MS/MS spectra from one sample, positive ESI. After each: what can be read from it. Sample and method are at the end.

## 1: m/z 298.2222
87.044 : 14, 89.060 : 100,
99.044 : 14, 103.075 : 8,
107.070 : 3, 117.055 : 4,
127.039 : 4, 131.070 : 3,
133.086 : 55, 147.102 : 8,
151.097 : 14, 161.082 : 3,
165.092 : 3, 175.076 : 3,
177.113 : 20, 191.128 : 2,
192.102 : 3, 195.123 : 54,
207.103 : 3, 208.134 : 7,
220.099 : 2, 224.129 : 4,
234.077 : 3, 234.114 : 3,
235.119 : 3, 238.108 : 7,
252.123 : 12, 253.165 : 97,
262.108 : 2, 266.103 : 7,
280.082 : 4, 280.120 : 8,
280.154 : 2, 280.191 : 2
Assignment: Best ion formula, uncertain: C13H32NO6+. RT 3.0 min.
Assigned peaks: 253.165 C11H25O6+ (C2H7N lost); 195.123 C8H19O5+; 151.097 C6H15O4+; 147.102 C7H15O3+; 133.086 C6H13O3+; 103.075 C5H11O2+; 99.044 C5H7O2+; 89.060 C4H9O2+; 87.044 C4H7O2+

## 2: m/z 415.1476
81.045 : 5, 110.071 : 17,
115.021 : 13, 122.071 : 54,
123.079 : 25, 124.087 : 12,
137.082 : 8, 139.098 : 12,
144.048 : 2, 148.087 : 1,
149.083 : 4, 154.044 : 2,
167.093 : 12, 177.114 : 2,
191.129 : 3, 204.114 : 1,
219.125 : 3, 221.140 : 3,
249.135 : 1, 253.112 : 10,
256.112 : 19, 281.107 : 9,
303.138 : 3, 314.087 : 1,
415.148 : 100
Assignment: By mass alone: 167.093 C7H11N4O+, 149.083 C7H9N4+, 139.098 C6H11N4+, 137.082 C6H9N4+, 124.087 C6H10N3+, 122.071 C6H8N3+, 110.071 C5H8N3+, 81.045 C4H5N2+. Often a marker: 110.071 (histidine immonium); isomers are possible. Formula candidates: C17H27N4O4S2+, score 0.19. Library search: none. RT 3.1 min.

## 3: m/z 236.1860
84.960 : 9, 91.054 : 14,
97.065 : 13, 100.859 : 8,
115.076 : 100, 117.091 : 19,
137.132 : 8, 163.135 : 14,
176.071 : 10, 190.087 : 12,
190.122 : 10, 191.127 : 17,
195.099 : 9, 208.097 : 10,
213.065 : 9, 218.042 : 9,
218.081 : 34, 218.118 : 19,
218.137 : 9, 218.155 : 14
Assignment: Ion C11H26NO4+, likely [M+NH4]+ of C11H22O4; structure open. RT 3.1 min.
Assigned peaks: 191.127 C9H19O4+ (C2H7N lost); 163.135 C11H17N+•; 137.132 C10H17+ (CH9NO4 lost); 117.091 C6H13O2+; 115.076 C6H11O2+; 97.065 C6H9O+; 91.054 C7H7+

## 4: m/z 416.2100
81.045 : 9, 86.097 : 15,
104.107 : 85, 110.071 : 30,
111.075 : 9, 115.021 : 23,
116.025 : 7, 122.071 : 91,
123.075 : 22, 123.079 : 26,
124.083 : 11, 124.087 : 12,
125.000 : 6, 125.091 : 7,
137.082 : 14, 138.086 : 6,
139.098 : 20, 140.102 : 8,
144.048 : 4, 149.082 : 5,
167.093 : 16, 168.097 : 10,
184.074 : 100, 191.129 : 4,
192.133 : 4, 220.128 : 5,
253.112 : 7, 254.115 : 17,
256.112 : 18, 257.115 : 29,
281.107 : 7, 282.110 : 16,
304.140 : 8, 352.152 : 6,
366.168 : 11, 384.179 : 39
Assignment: By mass alone: 167.093 C7H11N4O+, 139.098 C6H11N4+, 137.082 C6H9N4+, 124.087 C6H10N3+, 122.071 C6H8N3+, 110.071 C5H8N3+, 104.107 C5H14NO+, 86.097 C5H12N+, 81.045 C4H5N2+. Often a marker: 110.071 (histidine immonium), 104.107 (choline); isomers are possible. No formula scored well. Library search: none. RT 3.1 min.

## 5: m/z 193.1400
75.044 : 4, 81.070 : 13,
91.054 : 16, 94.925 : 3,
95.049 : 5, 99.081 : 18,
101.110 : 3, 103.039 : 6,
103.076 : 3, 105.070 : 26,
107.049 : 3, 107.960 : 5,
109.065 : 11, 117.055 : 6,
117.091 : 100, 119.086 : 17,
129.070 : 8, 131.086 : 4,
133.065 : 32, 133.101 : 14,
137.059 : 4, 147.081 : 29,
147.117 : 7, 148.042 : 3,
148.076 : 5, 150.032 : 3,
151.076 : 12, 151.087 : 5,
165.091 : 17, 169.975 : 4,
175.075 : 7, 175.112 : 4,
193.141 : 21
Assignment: No formula scored well. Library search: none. RT 3.1 min.

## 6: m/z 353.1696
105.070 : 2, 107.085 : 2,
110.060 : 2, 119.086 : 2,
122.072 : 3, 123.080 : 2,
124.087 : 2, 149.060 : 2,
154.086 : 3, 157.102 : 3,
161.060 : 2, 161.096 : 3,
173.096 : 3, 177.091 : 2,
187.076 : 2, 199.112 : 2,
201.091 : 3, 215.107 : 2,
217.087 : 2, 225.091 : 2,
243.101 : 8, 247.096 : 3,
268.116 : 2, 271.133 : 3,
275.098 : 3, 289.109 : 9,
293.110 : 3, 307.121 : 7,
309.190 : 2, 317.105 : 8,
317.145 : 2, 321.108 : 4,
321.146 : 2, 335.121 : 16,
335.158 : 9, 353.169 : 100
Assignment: By mass alone: 161.096 C11H13O+, 154.086 C8H12NO2+, 124.087 C6H10N3+, 123.080 C8H11O+, 122.072 C6H8N3+, 119.086 C9H11+, 110.060 C6H8NO+, 107.085 C8H11+, 105.070 C8H9+. No formula scored well. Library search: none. RT 3.2 min.

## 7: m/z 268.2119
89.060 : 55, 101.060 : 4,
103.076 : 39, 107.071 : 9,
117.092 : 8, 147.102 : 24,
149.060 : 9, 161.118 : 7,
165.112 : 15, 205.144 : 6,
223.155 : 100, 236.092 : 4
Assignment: Ion C12H30NO5+, likely [M+NH4]+ of C12H26O5; structure open. Class: Organooxygen compounds. RT 3.2 min.
Assigned peaks: 223.155 C10H23O5+ (C2H7N lost); 205.144 C10H21O4+ (C2H9NO lost); 165.112 C7H17O4+; 147.102 C7H15O3+; 117.092 C6H13O2+; 107.071 C4H11O3+; 103.076 C5H11O2+; 101.060 C5H9O2+; 89.060 C4H9O2+

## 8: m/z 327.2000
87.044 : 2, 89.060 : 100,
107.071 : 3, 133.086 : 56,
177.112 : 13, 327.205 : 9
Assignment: Tentatively heptaethylene glycol, OCCOCCOCCOCCOCCOCCOCCO or a related isomer (C14H30O8, [M+H]+). RT 3.2 min.
Assigned peaks: 327.205 C14H31O8+ precursor; 177.112 C8H17O4+; 133.086 C6H13O3+; 89.060 C4H9O2+
Candidates for C14H30O8 [M+H]+, with the chance of each: heptaethylene glycol, OCCOCCOCCOCCOCCOCCOCCO: 14%; other: 86%

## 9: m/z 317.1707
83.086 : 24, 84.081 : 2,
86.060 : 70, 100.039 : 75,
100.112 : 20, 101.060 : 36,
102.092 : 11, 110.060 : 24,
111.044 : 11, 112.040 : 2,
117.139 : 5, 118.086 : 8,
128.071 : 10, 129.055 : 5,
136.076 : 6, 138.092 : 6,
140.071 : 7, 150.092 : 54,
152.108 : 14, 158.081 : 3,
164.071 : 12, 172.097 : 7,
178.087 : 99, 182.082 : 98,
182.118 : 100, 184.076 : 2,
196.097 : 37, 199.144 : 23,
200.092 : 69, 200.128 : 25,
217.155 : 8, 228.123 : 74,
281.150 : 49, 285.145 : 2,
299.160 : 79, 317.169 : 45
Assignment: Tentatively O=C(O)CCC(=O)NCCCCCCNC(=O)CCC(=O)O or a related isomer (C14H24N2O6, [M+H]+). RT 3.2 min.
Assigned peaks: 317.169 C14H25N2O6+ precursor; 299.160 C14H23N2O5+ (H2O lost); 281.150 C14H21N2O4+ (2 H2O lost); 228.123 C11H18NO4+ (C3H7NO2 lost); 217.155 C10H21N2O3+; 200.128 C10H18NO3+; 200.092 C9H14NO4+; 199.144 C10H19N2O2+; 196.097 C10H14NO3+; 182.118 C10H16NO2+; 182.082 C9H12NO3+; 172.097 C8H14NO3+; 164.071 C9H10NO2+; 152.108 C9H14NO+; 150.092 C9H12NO+; 140.071 C7H10NO2+; 138.092 C8H12NO+; 136.076 C8H10NO+; 129.055 C6H9O3+; 128.071 C6H10NO2+; 118.086 C5H12NO2+; 117.139 C6H17N2+; 111.044 C6H7O2+; 110.060 C6H8NO+; 102.092 C5H12NO+; 101.060 C5H9O2+; 100.112 C6H14N+; 100.039 C4H6NO2+; 86.060 C4H8NO+; 83.086 C6H11+
Candidates for C14H24N2O6 [M+H]+, with the chance of each: O=C(O)CCC(=O)NCCCCCCNC(=O)CCC(=O)O: 27%; 4-{5-[(3-carboxypropyl)carbamoyl]pentanamido}butanoic acid, O=C(O)CCCNC(=O)CCCCC(=O)NCCCC(=O)O: 4%; other: 69%

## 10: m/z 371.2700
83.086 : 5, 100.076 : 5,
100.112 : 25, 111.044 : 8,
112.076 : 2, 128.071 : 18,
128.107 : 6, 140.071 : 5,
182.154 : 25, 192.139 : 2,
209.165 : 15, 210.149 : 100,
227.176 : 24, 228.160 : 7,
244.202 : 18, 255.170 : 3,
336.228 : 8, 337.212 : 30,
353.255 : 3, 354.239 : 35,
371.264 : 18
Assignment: By mass alone: 140.071 C7H10NO2+, 128.107 C7H14NO+, 128.071 C6H10NO2+, 111.044 C6H7O2+, 100.112 C6H14N+, 100.076 C5H10NO+. No formula scored well. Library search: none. RT 3.3 min.

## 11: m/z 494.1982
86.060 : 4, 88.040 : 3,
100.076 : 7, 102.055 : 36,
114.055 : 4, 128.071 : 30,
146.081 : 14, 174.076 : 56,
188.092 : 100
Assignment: Best ion formula, uncertain: C19H32N3O12+. RT 3.3 min.
Assigned peaks: 188.092 C8H14NO4+; 174.076 C7H12NO4+; 146.081 C6H12NO3+; 128.071 C6H10NO2+; 114.055 C5H8NO2+; 102.055 C4H8NO2+; 100.076 C5H10NO+; 86.060 C4H8NO+

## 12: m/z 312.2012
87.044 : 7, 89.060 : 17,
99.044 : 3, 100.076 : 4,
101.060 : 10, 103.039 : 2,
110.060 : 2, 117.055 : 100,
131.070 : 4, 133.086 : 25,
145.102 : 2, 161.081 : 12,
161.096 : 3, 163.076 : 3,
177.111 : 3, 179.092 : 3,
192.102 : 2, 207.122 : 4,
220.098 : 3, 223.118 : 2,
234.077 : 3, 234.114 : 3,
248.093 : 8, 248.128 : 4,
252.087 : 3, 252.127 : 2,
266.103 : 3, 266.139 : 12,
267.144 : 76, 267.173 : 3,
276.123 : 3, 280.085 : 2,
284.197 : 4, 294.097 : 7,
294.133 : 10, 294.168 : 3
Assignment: Ion C13H30NO7+, likely [M+NH4]+ of C13H26O7; structure open. RT 3.3 min.
Assigned peaks: 267.144 C11H23O7+ (C2H7N lost); 161.081 C7H13O4+; 133.086 C6H13O3+; 131.070 C6H11O3+; 117.055 C5H9O3+; 101.060 C5H9O2+; 89.060 C4H9O2+; 87.044 C4H7O2+

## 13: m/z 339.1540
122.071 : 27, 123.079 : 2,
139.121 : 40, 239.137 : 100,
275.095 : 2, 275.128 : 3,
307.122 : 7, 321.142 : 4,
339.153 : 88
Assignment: [M+Na]+ of C14H24N2O6, probably O=C(O)CCC(=O)NCCCCCCNC(=O)CCC(=O)O. RT 3.3 min.
Assigned peaks: 339.153 C14H24N2NaO6+ precursor; 321.142 C14H22N2NaO5+ (H2O lost); 239.137 C10H20N2NaO3+; 139.121 C6H16N2Na+
Candidates for C14H24N2O6 [M+Na]+, with the chance of each: O=C(O)CCC(=O)NCCCCCCNC(=O)CCC(=O)O: 71%; other: 29%

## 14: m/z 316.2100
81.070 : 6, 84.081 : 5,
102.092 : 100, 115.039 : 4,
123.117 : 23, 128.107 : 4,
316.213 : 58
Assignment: By mass alone: 123.117 C9H15+, 102.092 C5H12NO+, 81.070 C6H9+. Formula candidates: C14H31NNaO5+, score 0.12. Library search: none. RT 3.3 min.

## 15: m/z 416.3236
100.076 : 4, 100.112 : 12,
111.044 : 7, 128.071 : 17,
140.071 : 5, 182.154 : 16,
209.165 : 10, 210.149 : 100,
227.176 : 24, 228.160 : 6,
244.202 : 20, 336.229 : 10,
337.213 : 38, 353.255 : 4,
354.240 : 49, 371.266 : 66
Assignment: Precursor loses C2H7N to 371.266. By mass alone: 140.071 C7H10NO2+, 128.071 C6H10NO2+, 111.044 C6H7O2+, 100.112 C6H14N+. No formula scored well. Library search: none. RT 3.3 min.

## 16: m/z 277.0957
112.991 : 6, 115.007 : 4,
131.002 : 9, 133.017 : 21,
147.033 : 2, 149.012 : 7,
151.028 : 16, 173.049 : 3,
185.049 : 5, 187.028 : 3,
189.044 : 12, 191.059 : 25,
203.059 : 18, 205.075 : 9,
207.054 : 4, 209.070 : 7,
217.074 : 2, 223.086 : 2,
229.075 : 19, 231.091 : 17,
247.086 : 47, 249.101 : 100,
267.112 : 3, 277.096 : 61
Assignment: Likely calcium adduct ion: CaC10H21O6+. RT 3.4 min.

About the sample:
Source: Pseudo-nitzschia subpacifica
Mass spectrometer: Q-Exactive
Study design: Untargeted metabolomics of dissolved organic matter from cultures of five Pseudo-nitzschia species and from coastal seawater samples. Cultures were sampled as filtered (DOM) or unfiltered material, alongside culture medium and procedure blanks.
Material: culture dissolved organic matter
Extract: unfiltered
Project: Pseudonitzschia Metabolomes
Keywords: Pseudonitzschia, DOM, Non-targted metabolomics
